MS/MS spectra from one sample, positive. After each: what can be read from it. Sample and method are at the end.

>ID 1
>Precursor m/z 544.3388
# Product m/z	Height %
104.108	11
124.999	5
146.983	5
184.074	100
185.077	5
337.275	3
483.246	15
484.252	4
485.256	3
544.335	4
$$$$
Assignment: Probably LPC 20:4, C28H50NO7P, as [M+H]+. RT = 201 s.
Assigned peaks: 184.074: C5H15NO4P+ | 104.108: C5H14NO+

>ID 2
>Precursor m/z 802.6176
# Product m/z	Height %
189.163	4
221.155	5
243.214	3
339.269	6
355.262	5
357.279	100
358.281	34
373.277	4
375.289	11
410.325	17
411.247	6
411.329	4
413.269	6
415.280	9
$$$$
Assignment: [2M+NH4]+ of C24H40O4; a weak lead is Deoxycholic acid, CC(CCC(=O)O)C1CCC2C3CCC4CC(O)CCC4(C)C3CC(O)C12C or something close to it. Another ion of the same compound would help confirm this. RT = 189 s.
Assigned peaks: 413.269: C26H37O4+ | 410.325: C24H44NO4+ | 375.289: C24H39O3+ | 373.277: C24H37O3+ | 357.279: C24H37O2+ | 355.262: C24H35O2+ | 339.269: C24H35O+ | 221.155: C14H21O2+

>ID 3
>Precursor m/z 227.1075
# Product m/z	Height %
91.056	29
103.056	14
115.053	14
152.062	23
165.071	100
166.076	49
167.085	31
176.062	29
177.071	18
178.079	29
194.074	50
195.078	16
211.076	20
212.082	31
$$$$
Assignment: [M+H]+ of C15H14O2; best candidate, uncertain: Pinosylvin methyl ether, COc1cc(O)cc(C=Cc2ccccc2)c1. RT = 185 s.
Assigned peaks: 211.076: C14H11O2+ (loss of CH4) | 177.071: C14H9+ (loss of CH6O2) | 167.085: C13H11+ (loss of C2H4O2) | 165.071: C13H9+ (loss of C2H6O2) | 115.053: C9H7+ (loss of C6H8O2)
Possible structures for C15H14O2 [M+H]+ (probability): Pinosylvin methyl ether, COc1cc(O)cc(C=Cc2ccccc2)c1: 0.61 | 5-methoxy-2-[(E)-2-phenylethenyl]phenol, COc1ccc(C=Cc2ccccc2)c(O)c1: 0.06 | not listed: 0.33

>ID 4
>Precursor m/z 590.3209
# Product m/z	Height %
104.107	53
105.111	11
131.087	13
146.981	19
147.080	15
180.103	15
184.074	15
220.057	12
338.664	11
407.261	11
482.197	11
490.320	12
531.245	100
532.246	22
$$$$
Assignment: Tentatively the lipid LPC 22:6 (C30H50NO7P, [M+Na]+). RT = 205 s.
Assigned peaks: 531.245: C27H41NaO7P+ (loss of C3H9N) | 180.103: C10H14NO2+ | 146.981: C2H5NaO4P+ | 131.087: C10H11+ | 104.107: C5H14NO+

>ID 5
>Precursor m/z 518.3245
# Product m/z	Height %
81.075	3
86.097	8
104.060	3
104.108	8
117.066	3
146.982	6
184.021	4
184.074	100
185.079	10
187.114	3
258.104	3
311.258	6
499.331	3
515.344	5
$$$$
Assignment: Tentatively the lipid LPC 18:3 (C26H48NO7P, [M+H]+). RT = 186 s.
Assigned peaks: 311.258: C19H35O3+ | 184.074: C5H15NO4P+ | 104.108: C5H14NO+ | 86.097: C5H12N+

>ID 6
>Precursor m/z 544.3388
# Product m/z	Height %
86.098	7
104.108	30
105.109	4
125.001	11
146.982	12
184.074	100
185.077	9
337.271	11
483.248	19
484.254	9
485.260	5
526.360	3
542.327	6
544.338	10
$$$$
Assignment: Probably LPC 20:4, C28H50NO7P, as [M+H]+. RT = 206 s.
Assigned peaks: 544.338: C28H51NO7P+ precursor | 184.074: C5H15NO4P+ | 125.001: C2H6O4P+ | 104.108: C5H14NO+ | 86.098: C5H12N+

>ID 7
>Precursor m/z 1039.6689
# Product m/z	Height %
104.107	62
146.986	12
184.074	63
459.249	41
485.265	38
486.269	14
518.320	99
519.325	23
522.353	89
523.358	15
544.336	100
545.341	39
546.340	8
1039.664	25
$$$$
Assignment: Ion formula probably C52H101N2O14P2+. Another ion of the same compound would help confirm this. RT = 223 s.
Assigned peaks: 1039.664: C52H101N2O14P2+ precursor | 184.074: C5H15NO4P+ | 146.986: C4H4O4P+ | 104.107: C5H14NO+

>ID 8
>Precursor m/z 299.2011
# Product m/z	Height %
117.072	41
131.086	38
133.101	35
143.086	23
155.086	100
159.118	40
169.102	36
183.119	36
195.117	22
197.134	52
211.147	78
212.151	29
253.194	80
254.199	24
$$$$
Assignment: Ion formula C20H27O2+; adduct and structure open. This scan alone may not settle the call. RT = 203 s.
Assigned peaks: 253.194: C19H25+ (loss of CH2O2) | 211.147: C16H19+ (loss of C4H8O2) | 197.134: C15H17+ (loss of C5H10O2) | 195.117: C15H15+ (loss of C5H12O2) | 183.119: C14H15+ (loss of C6H12O2) | 169.102: C13H13+ (loss of C7H14O2) | 159.118: C12H15+ (loss of C8H12O2) | 155.086: C12H11+ (loss of C8H16O2) | 143.086: C11H11+ (loss of C9H16O2) | 133.101: C10H13+ (loss of C10H14O2) | 131.086: C10H11+ (loss of C10H16O2)
Possible structures (probability): CC(C)c1ccc2c(c1)C(O)CC1C(C)(C(=O)O)CCCC21C as [M+H-H2O]+: 0.36 | CC(C)c1ccc2c(c1)CC1OC(=O)C3(C)CCCC2(C)C13 as [M+H]+: 0.06 | CC(C)c1ccc2c(c1)CC=C1C(C)(C(=O)O)CCCC12C as [M+H]+: 0.03 | not listed: 0.55

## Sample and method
Organism or sample type: Mus musculus
MS platform: impact
Study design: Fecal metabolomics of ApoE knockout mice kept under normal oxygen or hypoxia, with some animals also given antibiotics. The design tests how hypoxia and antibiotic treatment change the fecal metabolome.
Material: feces
Genotype: ApoE knockout
Title: ApoE-Knockout Mice Hypoxia Antibiotics
Repository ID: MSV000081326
